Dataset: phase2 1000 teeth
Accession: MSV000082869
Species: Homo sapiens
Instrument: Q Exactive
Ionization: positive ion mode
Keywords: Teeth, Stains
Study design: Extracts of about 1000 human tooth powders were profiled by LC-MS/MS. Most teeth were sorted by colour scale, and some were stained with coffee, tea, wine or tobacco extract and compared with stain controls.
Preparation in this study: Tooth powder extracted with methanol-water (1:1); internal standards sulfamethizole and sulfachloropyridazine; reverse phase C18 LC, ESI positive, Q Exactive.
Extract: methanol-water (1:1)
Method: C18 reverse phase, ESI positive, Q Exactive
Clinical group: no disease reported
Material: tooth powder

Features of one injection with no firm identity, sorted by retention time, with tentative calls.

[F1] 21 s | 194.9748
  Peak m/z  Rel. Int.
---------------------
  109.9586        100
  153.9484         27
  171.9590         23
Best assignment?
Likely inorganic or metal-containing ion.

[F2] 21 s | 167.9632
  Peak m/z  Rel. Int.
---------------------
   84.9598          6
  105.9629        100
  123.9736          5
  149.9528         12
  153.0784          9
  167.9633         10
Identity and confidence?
Likely inorganic or metal-containing ion.

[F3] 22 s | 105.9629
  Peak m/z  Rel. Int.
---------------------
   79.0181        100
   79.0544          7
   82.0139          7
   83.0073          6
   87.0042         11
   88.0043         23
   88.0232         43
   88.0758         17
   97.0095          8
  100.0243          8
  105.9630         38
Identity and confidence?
No formula scored well. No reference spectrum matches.
